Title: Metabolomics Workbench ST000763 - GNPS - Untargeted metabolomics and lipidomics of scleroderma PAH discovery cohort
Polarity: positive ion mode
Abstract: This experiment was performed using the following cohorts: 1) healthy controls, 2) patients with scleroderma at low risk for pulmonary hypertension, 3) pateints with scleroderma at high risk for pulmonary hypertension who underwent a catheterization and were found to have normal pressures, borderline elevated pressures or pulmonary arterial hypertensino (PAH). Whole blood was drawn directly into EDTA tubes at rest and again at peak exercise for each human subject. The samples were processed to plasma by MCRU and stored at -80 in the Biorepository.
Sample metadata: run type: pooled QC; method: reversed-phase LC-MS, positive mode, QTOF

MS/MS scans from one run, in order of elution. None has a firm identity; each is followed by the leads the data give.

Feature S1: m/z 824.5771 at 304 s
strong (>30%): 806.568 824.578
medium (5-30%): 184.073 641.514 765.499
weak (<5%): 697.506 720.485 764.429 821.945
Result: Likely the lipid PC 38:5;O (C46H82NO9P, [M+H]+). Confidence 0.81.
Annotated peaks: 184.073 = C5H15NO4P+; 806.568 = C46H81NO8P+; 824.578 = precursor

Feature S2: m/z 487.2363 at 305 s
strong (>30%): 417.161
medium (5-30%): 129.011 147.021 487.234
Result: Ion C24H41O6P2+, likely [M+H]+ of C24H40O6P2; structure open. Confidence 0.76.
Annotated peaks: 147.021 = C5H8O3P+; 417.161 = C19H31O6P2+; 487.234 = precursor
Candidates for C24H40O6P2 [M+H]+, with the chance of each: CC(C)(C)COP1OCC2(CO1)COP(Oc1ccc(C(C)(C)C)cc1C(C)(C)C)OC2 (in silico) 20%; something else 80%

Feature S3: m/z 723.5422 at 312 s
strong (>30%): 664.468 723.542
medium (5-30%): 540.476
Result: A weak lead: SM 34:2;O2, C39H77N2O6P, [M+Na]+. Confidence 0.55.
Annotated peaks: 664.468 = C36H68NNaO6P+; 723.542 = precursor

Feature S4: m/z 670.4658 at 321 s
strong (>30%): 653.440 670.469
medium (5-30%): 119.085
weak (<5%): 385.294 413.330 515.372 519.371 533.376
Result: Ion C40H64NO7+, likely [M+NH4]+ of C40H60O7; structure open. Confidence 0.79.
Annotated peaks: 119.085 = C9H11+; 653.440 = C40H61O7+; 670.469 = precursor
Candidates for C40H60O7 [M+NH4]+, with the chance of each: CCCCCCCCCCCCCCCCCC(=O)OCC(O)C1OC(c2ccc(C)cc2)OC2COC(c3ccc(C)cc3)OC21 30%; CCCCCCCCCCCCCCCCCC(=O)OCC(O)C1OC(c2ccc(C)c(C)c2)OC2COC(c3ccccc3)OC21 (in silico) 3%; CCCCCCCCCCCCCCCC(=O)OCC(O)C1OC(c2ccc(CC)cc2)OC2COC(c3ccc(CC)cc3)OC21 (in silico) 3%; something else 64%

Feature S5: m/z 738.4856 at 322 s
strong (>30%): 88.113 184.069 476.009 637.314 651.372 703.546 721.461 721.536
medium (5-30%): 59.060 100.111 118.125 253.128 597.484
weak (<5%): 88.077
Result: Mass differences fit NH3 to 721.461. By mass alone: 88.113 C5H14N+, 59.060 C2H7N2+.

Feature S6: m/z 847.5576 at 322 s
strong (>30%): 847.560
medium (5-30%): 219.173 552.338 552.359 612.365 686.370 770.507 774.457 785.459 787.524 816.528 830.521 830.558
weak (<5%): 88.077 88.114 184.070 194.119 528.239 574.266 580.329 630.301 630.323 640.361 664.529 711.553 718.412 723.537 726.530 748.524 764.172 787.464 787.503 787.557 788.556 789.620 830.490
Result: Tentative composition C45H81N2NaO9P+. This ion alone may not settle the call.

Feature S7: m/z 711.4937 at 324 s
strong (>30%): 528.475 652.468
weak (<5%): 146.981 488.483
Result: Tentative composition C42H67N2O7+. This ion alone may not settle the call. Confidence 0.82.
Annotated peaks: 652.468 = C41H64O6+•

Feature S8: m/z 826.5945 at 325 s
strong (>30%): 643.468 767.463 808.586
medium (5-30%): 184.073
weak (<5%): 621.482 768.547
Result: A weak lead: PC 38:4;O, C46H84NO9P, [M+H]+. This scan alone may not settle the call. Confidence 0.64.
Annotated peaks: 184.073 = C5H15NO4P+; 643.468 = C36H68O7P+; 808.586 = C46H83NO8P+

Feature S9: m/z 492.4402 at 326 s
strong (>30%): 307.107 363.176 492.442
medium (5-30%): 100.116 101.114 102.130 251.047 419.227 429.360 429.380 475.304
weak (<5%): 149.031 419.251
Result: Tentative composition C31H58NO3+. This scan alone may not settle the call.

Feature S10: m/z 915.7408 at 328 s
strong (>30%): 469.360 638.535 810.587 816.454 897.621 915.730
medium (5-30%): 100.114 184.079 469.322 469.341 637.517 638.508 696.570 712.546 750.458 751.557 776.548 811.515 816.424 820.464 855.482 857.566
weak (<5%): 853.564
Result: Tentative composition C58H100NaO6+. This scan alone may not settle the call.

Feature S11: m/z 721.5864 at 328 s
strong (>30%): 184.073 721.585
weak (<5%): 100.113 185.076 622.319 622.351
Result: Ion C39H82N2O7P+, likely [M+H]+ of C39H81N2O7P; structure open. Confidence 0.74.
Annotated peaks: 184.073 = C5H15NO4P+; 721.585 = precursor

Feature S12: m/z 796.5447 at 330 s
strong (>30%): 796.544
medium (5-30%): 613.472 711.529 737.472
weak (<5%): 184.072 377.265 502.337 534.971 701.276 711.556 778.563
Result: Likely the lipid PC 34:2;O (C42H80NO9P, [M+Na]+). Confidence 0.76.
Annotated peaks: 377.265 = C21H38NaO4+; 613.472 = C37H67NaO3P+; 711.529 = C39H77NaO7P+; 737.472 = C39H71NaO9P+; 796.544 = precursor

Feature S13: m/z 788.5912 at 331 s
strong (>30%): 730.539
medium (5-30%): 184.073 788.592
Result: Tentative composition C42H83N3O8P+. Confidence 0.58.
Annotated peaks: 184.073 = C5H15NO4P+; 730.539 = C40H77NO8P+; 788.592 = precursor
Candidates for C42H82N3O8P [M+H]+, with the chance of each: CCCCCCCCCCCCCCCC(=O)OCC(COP(=O)([O-])OCC[N+](C)(C)C)OC(=O)CCCCCCCCCCCCC1(CCCC)N=N1 14%; CCCCCCCCCCCCCCCCCC(=O)OCC(COP(=O)([O-])OCC[N+](C)(C)C)OC(=O)CCCCCCCCCCC1(CCCC)N=N1 5%; CCCCCCCCCCCCCCCCCC(=O)OCC(COP(=O)([O-])OCC[N+](C)(C)C)OC(=O)CCCCC1(CCCCCCCCCC)N=N1 3%; something else 78%

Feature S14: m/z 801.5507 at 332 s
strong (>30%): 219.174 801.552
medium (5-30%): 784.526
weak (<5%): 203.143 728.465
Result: Tentatively Irganox 3114, CC(C)(C)c1cc(Cn2c(=O)n(Cc3cc(C(C)(C)C)c(O)c(C(C)(C)C)c3)c(=O)n(Cc3cc(C(C)(C)C)c(O)c(C(C)(C)C)c3)c2=O)cc(C(C)(C)C)c1O (C48H69N3O6, [M+NH4]+). Class: Benzene and substituted derivatives. Confidence 0.65.
Annotated peaks: 219.174 = C15H23O+; 784.526 = C48H70N3O6+; 801.552 = precursor
Candidates for C48H69N3O6 [M+NH4]+, with the chance of each: Irganox 3114, CC(C)(C)c1cc(Cn2c(=O)n(Cc3cc(C(C)(C)C)c(O)c(C(C)(C)C)c3)c(=O)n(Cc3cc(C(C)(C)C)c(O)c(C(C)(C)C)c3)c2=O)cc(C(C)(C)C)c1O 65%; something else 35%

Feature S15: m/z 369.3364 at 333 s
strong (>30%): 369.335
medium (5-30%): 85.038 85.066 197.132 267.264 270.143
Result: Tentative composition C23H45O3+.

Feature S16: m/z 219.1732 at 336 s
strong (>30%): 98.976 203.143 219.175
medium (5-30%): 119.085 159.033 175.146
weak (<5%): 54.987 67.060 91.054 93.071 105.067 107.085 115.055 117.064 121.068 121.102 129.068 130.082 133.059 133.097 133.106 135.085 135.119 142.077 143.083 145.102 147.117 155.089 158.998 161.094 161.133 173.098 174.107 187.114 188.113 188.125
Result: By mass alone: 161.133 C12H17+, 147.117 C11H15+, 145.102 C11H13+, 119.085 C9H11+, 91.054 C7H7+.
